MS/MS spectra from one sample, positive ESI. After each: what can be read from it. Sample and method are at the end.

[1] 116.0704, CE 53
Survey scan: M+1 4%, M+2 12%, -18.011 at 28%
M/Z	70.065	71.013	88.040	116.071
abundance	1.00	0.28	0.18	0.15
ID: Likely formula C5H9NO2 ([M+H]+, ion C5H10NO2+). Likely class: Carboxylic acids and derivatives. Elutes at 6.2 min.
Ranked candidates for C5H9NO2 [M+H]+: 0.41 Proline, O=C(O)C1CCCN1 | 0.59 other
Fragment ions: 70.065: C4H8N+ (loss of CH2O2) | 71.013: C3H3O2+ (loss of C2H7N) | 88.040: C3H6NO2+ (loss of C2H4) | 116.071: C5H10NO2+ (precursor)

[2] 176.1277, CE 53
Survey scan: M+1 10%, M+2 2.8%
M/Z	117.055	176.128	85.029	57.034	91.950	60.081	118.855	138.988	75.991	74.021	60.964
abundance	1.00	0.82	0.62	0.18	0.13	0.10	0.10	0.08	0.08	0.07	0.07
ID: Likely formula C8H18NO3 ([M]+, ion C8H18NO3+). Elutes at 6.2 min.
Ranked candidates for C8H18NO3 [M]+: 0.49 [(2R)-2-hydroxy-4-methoxy-4-oxobutyl]-trimethylazanium, COC(=O)CC(O)C[N+](C)(C)C | 0.51 other
Fragment ions: 57.034: C3H5O+ | 60.081: C3H10N+ | 85.029: C4H5O2+ (loss of C4H13NO) | 117.055: C5H9O3+ (loss of C3H9N) | 176.128: C8H18NO3+ (precursor)

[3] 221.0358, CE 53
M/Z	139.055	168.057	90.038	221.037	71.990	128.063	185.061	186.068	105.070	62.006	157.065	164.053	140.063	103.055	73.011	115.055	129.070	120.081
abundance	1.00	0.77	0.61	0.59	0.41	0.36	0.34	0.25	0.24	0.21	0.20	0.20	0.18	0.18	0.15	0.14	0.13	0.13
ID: Neutral losses: HCl to 185.061. Formula: undetermined. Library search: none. The spectrum may be mixed. Elutes at 6.2 min.

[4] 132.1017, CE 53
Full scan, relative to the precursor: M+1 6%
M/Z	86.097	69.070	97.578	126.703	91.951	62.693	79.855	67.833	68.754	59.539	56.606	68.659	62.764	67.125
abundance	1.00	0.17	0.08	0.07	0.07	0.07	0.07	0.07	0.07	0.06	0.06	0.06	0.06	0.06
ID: Likely formula C6H13NO2 ([M+H]+, ion C6H14NO2+). Likely class: Carboxylic acids and derivatives. Elutes at 6.3 min.
Ranked candidates for C6H13NO2 [M+H]+: 0.41 Isoleucine, CCC(C)C(N)C(=O)O | 0.12 Leucine, CC(C)CC(N)C(=O)O | 0.05 2-hydroxy-3-methylpentanamide, CCC(C)C(O)C(N)=O | 0.42 other
Fragment ions: 69.070: C5H9+ (loss of CH5NO2) | 86.097: C5H12N+ (loss of CH2O2)

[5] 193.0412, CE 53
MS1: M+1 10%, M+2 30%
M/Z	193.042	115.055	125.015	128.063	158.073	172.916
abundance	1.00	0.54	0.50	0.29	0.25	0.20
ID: Likely formula C11H9ClO ([M+H]+, ion C11H10ClO+). Elutes at 6.3 min.
Ranked candidates for C11H9ClO [M+H]+: 0.09 1-chloro-8,9-dihydrobenzo[7]annulen-5-one, O=C1C=CCCc2c(Cl)cccc21 | 0.05 4-(2-chlorophenyl)cyclopent-2-en-1-one, O=C1C=CC(c2ccccc2Cl)C1 | 0.04 2-(3-chlorophenyl)cyclopent-2-en-1-one, O=C1CCC=C1c1cccc(Cl)c1 | 0.82 other
Fragment ions: 115.055: C9H7+ (loss of C2H3ClO) | 125.015: C7H6Cl+ (loss of C4H4O) | 128.063: C10H8+• | 158.073: C11H10O+• | 193.042: C11H10ClO+ (precursor)

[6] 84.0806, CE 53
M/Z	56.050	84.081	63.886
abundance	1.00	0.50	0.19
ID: Ion formula C5H10N+; adduct and structure open. A better scan would help confirm this. The spectrum may be mixed. Elutes at 6.3 min.
Ranked candidates for C5H11NO [M+H-H2O]+: 0.16 N-Butylformamide, CCCCNC=O | 0.03 Diethylformamide, CCN(C=O)CC | 0.81 other
Fragment ions: 56.050: C3H6N+ (loss of C2H4) | 84.081: C5H10N+ (precursor)

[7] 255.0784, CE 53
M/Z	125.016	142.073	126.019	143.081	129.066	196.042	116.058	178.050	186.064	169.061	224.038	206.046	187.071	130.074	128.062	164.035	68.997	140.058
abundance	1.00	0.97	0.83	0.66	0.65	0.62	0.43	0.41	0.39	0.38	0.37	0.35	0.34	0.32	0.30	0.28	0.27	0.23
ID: Neutral losses: CH5N to 224.038. Formula: undetermined. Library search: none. The spectrum may be mixed. Elutes at 6.3 min.

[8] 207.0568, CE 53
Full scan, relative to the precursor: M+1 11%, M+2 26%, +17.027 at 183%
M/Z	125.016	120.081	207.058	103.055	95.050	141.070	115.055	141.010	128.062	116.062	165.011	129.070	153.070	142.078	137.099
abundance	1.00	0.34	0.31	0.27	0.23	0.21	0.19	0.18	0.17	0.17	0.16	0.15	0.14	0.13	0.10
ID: Neutral losses: C3H6 to 165.011. Formula: undetermined. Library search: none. Elutes at 6.3 min.

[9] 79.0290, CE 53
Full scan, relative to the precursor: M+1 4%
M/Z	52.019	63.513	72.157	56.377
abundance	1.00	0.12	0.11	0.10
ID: Likely formula C4H2N2 ([M+H]+, ion C4H3N2+). A better scan would help confirm this. Elutes at 6.3 min.
Fragment ions: 52.019: C3H2N+ (loss of HCN)

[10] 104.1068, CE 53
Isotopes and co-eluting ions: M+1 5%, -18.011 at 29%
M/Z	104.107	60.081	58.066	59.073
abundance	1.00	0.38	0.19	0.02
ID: [M]+ of C5H14NO; a weak lead is Choline, C[N+](C)(C)CCO or something close to it. Likely class: Organonitrogen compounds. Elutes at 6.3 min.
Ranked candidates for C5H14NO [M]+: 0.47 Choline, C[N+](C)(C)CCO | 0.53 other
Fragment ions: 58.066: C3H8N+ (loss of C2H6O) | 60.081: C3H10N+ (loss of C2H4O) | 104.107: C5H14NO+ (precursor)

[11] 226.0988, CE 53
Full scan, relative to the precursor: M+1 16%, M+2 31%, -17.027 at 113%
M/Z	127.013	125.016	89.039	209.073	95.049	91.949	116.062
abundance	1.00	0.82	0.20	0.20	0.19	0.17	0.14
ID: Ion formula C12H17ClNO+; adduct and structure open. Elutes at 6.3 min.
Fragment ions: 89.039: C7H5+ | 95.049: C6H7O+ | 116.062: C9H8+• | 125.016: C7H6Cl+ | 209.073: C12H14ClO+ (loss of NH3)

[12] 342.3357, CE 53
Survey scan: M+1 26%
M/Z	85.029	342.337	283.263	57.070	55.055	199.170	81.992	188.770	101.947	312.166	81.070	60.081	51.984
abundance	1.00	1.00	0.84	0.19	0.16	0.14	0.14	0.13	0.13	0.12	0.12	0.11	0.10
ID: Best ion formula, uncertain: C21H44NO2+. Elutes at 6.3 min.
Ranked candidates for C21H44NO2 [M]+: 0.19 hexadecanoylcholine, CCCCCCCCCCCCCCCC(=O)OCC[N+](C)(C)C | 0.81 other
Fragment ions: 55.055: C4H7+ | 57.070: C4H9+ | 60.081: C3H10N+ | 81.070: C6H9+ | 85.029: C4H5O2+ | 199.170: C12H23O2+ | 342.337: C21H44NO2+ (precursor)

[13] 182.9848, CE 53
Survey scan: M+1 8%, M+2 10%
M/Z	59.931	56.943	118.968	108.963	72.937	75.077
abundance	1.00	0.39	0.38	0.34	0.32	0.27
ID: Reads as inorganic or metal-containing ion. Elutes at 6.3 min.

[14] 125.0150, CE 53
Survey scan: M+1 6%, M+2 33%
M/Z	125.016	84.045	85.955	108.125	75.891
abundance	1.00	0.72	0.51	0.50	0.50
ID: Best ion formula, uncertain: C7H6Cl+. A better scan would help confirm this. Elutes at 6.3 min.

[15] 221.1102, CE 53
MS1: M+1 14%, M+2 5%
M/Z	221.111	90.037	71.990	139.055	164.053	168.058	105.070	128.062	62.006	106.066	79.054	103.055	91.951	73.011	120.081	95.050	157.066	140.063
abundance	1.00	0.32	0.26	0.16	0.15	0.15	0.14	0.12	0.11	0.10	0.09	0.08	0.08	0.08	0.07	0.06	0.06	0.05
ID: [M+H]+ of C12H16N2S, probably Xylazine, Cc1cccc(C)c1NC1=NCCCS1. Likely class: Benzene and substituted derivatives. Elutes at 6.4 min.
Ranked candidates for C12H16N2S [M+H]+: 0.76 Xylazine, Cc1cccc(C)c1NC1=NCCCS1 | 0.24 other
Fragment ions: 62.006: CH4NS+ | 71.990: C2H2NS+ | 73.011: C3H5S+ | 79.054: C6H7+ | 90.037: C3H8NS+ | 103.055: C8H7+ | 105.070: C8H9+ (*c1c(C)cccc1C) | 106.066: C7H8N+ | 120.081: C8H10N+ (*Nc1c(C)cccc1C) | 128.062: C10H8+• | 164.053: C9H10NS+ (loss of C3H7N) | 221.111: C12H17N2S+ (precursor)

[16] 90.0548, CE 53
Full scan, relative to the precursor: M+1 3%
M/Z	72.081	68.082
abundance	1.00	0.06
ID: Ion formula C3H8NO2+; adduct and structure open. A better scan would help confirm this. Much of the strong signal is not assigned to this ion. Elutes at 6.4 min.

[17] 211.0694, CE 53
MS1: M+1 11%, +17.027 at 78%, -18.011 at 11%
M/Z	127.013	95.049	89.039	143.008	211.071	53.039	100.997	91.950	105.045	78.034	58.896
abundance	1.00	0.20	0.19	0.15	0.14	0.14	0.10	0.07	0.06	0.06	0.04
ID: Ion formula C12H14ClO+; adduct and structure open. The selected precursor is its M+2 isotope peak. Elutes at 6.4 min.

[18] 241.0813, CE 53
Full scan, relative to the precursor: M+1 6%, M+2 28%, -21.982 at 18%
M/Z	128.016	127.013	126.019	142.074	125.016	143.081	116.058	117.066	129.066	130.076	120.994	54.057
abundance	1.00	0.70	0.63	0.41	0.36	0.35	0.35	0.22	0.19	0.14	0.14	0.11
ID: Ion formula C12H15ClNO2+; adduct and structure open. The selected precursor is its M+1 isotope peak. Elutes at 6.4 min.

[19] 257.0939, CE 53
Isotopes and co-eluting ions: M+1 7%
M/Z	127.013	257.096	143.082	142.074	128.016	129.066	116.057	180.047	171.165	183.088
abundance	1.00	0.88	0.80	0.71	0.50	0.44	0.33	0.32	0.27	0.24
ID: Formula: undetermined. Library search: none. Elutes at 6.4 min.

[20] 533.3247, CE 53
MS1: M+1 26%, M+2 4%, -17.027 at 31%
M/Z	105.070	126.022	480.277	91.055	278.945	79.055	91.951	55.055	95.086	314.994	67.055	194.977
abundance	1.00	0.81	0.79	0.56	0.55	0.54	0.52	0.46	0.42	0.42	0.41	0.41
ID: Best ion formula, uncertain: C26H49N2O7S+. Elutes at 6.4 min.
Fragment ions: 55.055: C4H7+ | 67.055: C5H7+ | 79.055: C6H7+ | 91.055: C7H7+ | 95.086: C7H11+ | 105.070: C8H9+ | 126.022: C2H8NO3S+

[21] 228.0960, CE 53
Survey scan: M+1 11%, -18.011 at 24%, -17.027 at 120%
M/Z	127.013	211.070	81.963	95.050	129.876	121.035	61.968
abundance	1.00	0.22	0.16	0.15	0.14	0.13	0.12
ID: Ion formula C12H17ClNO+; adduct and structure open. The selected precursor is its M+2 isotope peak. Elutes at 6.4 min.

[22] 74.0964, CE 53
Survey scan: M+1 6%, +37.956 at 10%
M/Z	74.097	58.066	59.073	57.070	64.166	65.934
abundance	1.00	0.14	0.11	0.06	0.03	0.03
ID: Ion formula C4H12N+; adduct and structure open. Likely class: Organonitrogen compounds. Elutes at 6.4 min.
Ranked candidates: 0.30 Tetramethylammonium, C[N+](C)(C)C as [M]+ | 0.09 N,N-Dimethylethylamine, CCN(C)C as [M+H]+ | 0.61 other
Fragment ions: 57.070: C4H9+ (loss of NH3) | 58.066: C3H8N+ (loss of CH4) | 74.097: C4H12N+ (precursor)

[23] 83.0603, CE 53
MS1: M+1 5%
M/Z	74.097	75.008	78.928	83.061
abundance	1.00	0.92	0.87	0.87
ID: Best ion formula, uncertain: C4H7N2+. Much of the strong signal is not assigned to this ion. Elutes at 6.5 min.

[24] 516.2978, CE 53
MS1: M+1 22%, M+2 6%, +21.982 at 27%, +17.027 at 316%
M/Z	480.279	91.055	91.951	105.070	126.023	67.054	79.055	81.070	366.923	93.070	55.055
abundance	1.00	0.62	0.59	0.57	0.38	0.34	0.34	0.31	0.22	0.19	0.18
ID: [M+H]+ of C26H45NO7S; a weak lead is Taurocholic acid, CC(CCC(=O)NCCS(=O)(=O)O)C1CCC2C3C(O)CC4CC(O)CCC4(C)C3CC(O)C12C or something close to it. Elutes at 6.5 min.
Ranked candidates for C26H45NO7S [M+H]+: 0.08 taurohyocholic acid, CC(CCC(=O)NCCS(=O)(=O)O)C1CCC2C3C(O)C(O)C4CC(O)CCC4(C)C3CCC12C | 0.06 Taurocholic acid, CC(CCC(=O)NCCS(=O)(=O)O)C1CCC2C3C(O)CC4CC(O)CCC4(C)C3CC(O)C12C | 0.04 CC(CCC(=O)NCCS(=O)(=O)O)C1CCC2C3C(O)CC4CC(O)CCC4(C)C3(O)CCC12C | 0.03 CC(CC(O)C(=O)NCCS(=O)(=O)O)C1CCC2C3C(O)CC4CC(O)CCC4(C)C3CCC12C | 0.79 other
Fragment ions: 55.055: C4H7+ | 67.054: C5H7+ | 79.055: C6H7+ | 81.070: C6H9+ | 91.055: C7H7+ | 93.070: C7H9+ | 105.070: C8H9+ | 126.023: C2H8NO3S+ | 480.279: C26H42NO5S+ (loss of 2 H2O)

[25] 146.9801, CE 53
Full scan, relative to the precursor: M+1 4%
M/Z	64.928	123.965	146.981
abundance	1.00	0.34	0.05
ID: Reads as inorganic or metal-containing ion. A better scan would help confirm this. Elutes at 6.5 min.

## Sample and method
Source: Rattus norvegicus
Mass spectrometer: Thermo Q Exactive Orbitrap
Time: 3 weeks treatment
Treatment: fluoxetine
Dose: 15 mg/kg/day
Material: serum
Health: control (group housed)
This injection: group: Control
Dataset: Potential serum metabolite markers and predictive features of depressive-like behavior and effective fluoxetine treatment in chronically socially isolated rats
